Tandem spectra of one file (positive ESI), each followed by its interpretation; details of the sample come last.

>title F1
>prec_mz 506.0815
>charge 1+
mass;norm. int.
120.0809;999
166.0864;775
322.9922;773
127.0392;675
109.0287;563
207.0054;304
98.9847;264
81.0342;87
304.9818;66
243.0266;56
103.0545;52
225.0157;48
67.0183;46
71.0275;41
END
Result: Low-mass fragments fit 127.0392 C6H7O3+, 120.0809 C8H10N+, 109.0287 C6H5O2+, 103.0545 C8H7+, 81.0342 C5H5O+. Commonly read as 120.0809 (phenylalanine immonium), though other structures fit. Retention time: 0.6 min.

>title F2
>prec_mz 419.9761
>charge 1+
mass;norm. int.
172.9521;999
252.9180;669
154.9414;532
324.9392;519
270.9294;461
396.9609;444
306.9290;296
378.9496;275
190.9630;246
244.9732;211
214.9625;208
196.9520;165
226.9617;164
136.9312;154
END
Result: Likely inorganic or metal-containing ion. Retention time: 1.0 min.

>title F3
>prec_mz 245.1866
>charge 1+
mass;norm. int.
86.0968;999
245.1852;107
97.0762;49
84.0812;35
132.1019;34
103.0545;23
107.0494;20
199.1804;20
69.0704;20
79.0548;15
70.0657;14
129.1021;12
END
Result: Tentatively H-Leu-Ile-OH, CCC(C)C(NC(=O)C(N)CC(C)C)C(=O)O or a related isomer (C12H24N2O3, [M+H]+). Likely class: Carboxylic acids and derivatives. Retention time: 2.2 min.
Peaks:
  245.1852: C12H25N2O3+ precursor
  97.0762: C5H9N2+
  86.0968: C5H12N+
Possible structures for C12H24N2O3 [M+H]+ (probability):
  0.06 Isoleucylisoleucine, CCC(C)C(N)C(=O)NC(C(=O)O)C(C)CC
  0.05 Leucylleucine, CC(C)CC(N)C(=O)NC(CC(C)C)C(=O)O
  0.05 H-Leu-Ile-OH, CCC(C)C(NC(=O)C(N)CC(C)C)C(=O)O
  0.04 H-Ile-Leu-OH, CCC(C)C(N)C(=O)NC(CC(C)C)C(=O)O
  0.80 other

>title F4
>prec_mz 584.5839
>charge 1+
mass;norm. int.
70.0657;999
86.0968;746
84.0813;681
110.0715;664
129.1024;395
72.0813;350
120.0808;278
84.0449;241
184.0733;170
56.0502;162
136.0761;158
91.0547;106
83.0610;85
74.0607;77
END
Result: Low-mass fragments fit 136.0761 C8H10NO+, 120.0808 C8H10N+, 110.0715 C5H8N3+, 91.0547 C7H7+, 86.0968 C5H12N+, 84.0813 C5H10N+, 84.0449 C4H6NO+, 83.0610 C4H7N2+, 74.0607 C3H8NO+, 72.0813 C4H10N+, 70.0657 C4H8N+, 56.0502 C3H6N+. Commonly read as 136.0761 (tyrosine immonium), 120.0808 (phenylalanine immonium), 110.0715 (histidine immonium), though other structures fit. Retention time: 2.4 min.

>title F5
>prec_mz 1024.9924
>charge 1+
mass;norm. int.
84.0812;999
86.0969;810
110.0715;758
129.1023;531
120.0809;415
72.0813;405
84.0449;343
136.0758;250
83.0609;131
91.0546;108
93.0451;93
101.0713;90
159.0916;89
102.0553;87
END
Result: Low-mass fragments fit 159.0916 C10H11N2+, 120.0809 C8H10N+, 110.0715 C5H8N3+, 102.0553 C4H8NO2+, 101.0713 C4H9N2O+, 93.0451 C5H5N2+, 91.0546 C7H7+, 86.0969 C5H12N+, 84.0812 C5H10N+, 84.0449 C4H6NO+, 83.0609 C4H7N2+, 72.0813 C4H10N+. Commonly read as 120.0809 (phenylalanine immonium), 110.0715 (histidine immonium), 86.0969 (leucine or isoleucine immonium), though other structures fit. Retention time: 2.5 min.

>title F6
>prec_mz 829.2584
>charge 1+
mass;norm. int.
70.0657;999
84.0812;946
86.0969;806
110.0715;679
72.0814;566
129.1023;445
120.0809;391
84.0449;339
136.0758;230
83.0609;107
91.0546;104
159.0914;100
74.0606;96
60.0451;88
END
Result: Low-mass fragments fit 159.0914 C10H11N2+, 120.0809 C8H10N+, 110.0715 C5H8N3+, 91.0546 C7H7+, 86.0969 C5H12N+, 84.0812 C5H10N+, 84.0449 C4H6NO+, 83.0609 C4H7N2+, 74.0606 C3H8NO+, 72.0814 C4H10N+, 70.0657 C4H8N+, 60.0451 C2H6NO+. Commonly read as 120.0809 (phenylalanine immonium), 110.0715 (histidine immonium), 86.0969 (leucine or isoleucine immonium), though other structures fit. Retention time: 2.5 min.

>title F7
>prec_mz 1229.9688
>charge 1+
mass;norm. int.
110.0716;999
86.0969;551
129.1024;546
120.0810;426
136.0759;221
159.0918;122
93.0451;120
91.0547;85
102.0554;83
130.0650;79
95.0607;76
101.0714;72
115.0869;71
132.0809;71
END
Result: Low-mass fragments fit 159.0918 C10H11N2+, 132.0809 C9H10N+, 130.0650 C9H8N+, 120.0810 C8H10N+, 115.0869 C5H11N2O+, 110.0716 C5H8N3+, 102.0554 C4H8NO2+, 101.0714 C4H9N2O+, 95.0607 C5H7N2+, 93.0451 C5H5N2+, 91.0547 C7H7+, 86.0969 C5H12N+. Commonly read as 120.0810 (phenylalanine immonium), 110.0716 (histidine immonium), 86.0969 (leucine or isoleucine immonium), though other structures fit. Retention time: 2.5 min.

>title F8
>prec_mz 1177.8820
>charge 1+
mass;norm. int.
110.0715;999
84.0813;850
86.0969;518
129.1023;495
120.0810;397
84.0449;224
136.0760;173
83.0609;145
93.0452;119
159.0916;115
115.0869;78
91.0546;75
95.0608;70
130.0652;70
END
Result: Low-mass fragments fit 159.0916 C10H11N2+, 136.0760 C8H10NO+, 130.0652 C9H8N+, 120.0810 C8H10N+, 115.0869 C5H11N2O+, 110.0715 C5H8N3+, 95.0608 C5H7N2+, 93.0452 C5H5N2+, 91.0546 C7H7+, 86.0969 C5H12N+, 84.0813 C5H10N+, 84.0449 C4H6NO+, 83.0609 C4H7N2+. Commonly read as 136.0760 (tyrosine immonium), 120.0810 (phenylalanine immonium), 110.0715 (histidine immonium), though other structures fit. Retention time: 2.5 min.

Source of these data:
Organism or sample type: Golden Syrian hamster
MS platform: Q Exactive Plus
Study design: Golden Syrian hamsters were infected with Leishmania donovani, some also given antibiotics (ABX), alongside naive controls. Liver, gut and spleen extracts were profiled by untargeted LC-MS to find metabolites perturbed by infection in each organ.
Material: spleen
Health: infected with Leishmania donovani
Method: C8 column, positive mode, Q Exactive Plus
Treatment: antibiotics
Dataset: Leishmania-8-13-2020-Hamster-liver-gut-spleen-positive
